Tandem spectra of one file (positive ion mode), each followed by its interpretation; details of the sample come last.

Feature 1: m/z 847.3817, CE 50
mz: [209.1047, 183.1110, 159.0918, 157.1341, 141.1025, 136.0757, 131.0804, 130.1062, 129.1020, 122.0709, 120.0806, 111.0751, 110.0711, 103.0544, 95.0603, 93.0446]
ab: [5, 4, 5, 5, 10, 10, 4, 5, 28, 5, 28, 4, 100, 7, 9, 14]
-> Fragments with one fitting formula: 159.0918 C10H11N2+, 141.1025 C7H13N2O+, 136.0757 C8H10NO+, 129.1020 C6H13N2O+, 122.0709 C6H8N3+, 120.0806 C8H10N+, 110.0711 C5H8N3+, 103.0544 C8H7+, 95.0603 C5H7N2+, 93.0446 C5H5N2+. Commonly read as 120.0806 (phenylalanine immonium), 110.0711 (histidine immonium), though other structures fit. Formula: undetermined. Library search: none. The spectrum may be mixed. It comes off at 1038 s.

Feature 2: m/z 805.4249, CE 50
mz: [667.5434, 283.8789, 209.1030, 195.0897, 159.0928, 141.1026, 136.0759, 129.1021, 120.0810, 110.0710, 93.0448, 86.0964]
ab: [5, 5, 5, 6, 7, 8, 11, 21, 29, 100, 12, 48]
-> Fragments with one fitting formula: 136.0759 C8H10NO+, 129.1021 C6H13N2O+, 120.0810 C8H10N+, 110.0710 C5H8N3+, 93.0448 C5H5N2+, 86.0964 C5H12N+. Commonly read as 120.0810 (phenylalanine immonium), 110.0710 (histidine immonium), 86.0964 (leucine or isoleucine immonium), though other structures fit. Formula: undetermined. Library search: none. The spectrum may be mixed. It comes off at 1038 s.

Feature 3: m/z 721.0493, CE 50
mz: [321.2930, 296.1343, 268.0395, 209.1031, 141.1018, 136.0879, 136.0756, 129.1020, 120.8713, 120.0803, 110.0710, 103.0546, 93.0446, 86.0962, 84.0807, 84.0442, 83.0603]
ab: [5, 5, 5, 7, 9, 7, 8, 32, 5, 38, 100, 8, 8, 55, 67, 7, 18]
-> Fragments with one fitting formula: 141.1018 C7H13N2O+, 136.0756 C8H10NO+, 129.1020 C6H13N2O+, 120.0803 C8H10N+, 110.0710 C5H8N3+, 93.0446 C5H5N2+, 86.0962 C5H12N+, 84.0807 C5H10N+, 84.0442 C4H6NO+, 83.0603 C4H7N2+. Commonly read as 120.0803 (phenylalanine immonium), 110.0710 (histidine immonium), 86.0962 (leucine or isoleucine immonium), though other structures fit. Formula: undetermined. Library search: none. The spectrum may be mixed. It comes off at 1042 s.

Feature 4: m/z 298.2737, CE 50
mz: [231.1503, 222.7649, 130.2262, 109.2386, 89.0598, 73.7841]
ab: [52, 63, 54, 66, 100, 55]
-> Tentative composition C18H36NO2+. Some main peaks are unassigned, so the spectrum may be mixed. The spectrum may be mixed. It comes off at 1195 s.

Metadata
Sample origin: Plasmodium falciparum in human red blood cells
Mass spectrometer: Thermo Orbitrap Exploris 240
Strain: PfD7-GFP
Material: red blood cells
Health: infected
Time: 12 h
Dose: 41 µM
This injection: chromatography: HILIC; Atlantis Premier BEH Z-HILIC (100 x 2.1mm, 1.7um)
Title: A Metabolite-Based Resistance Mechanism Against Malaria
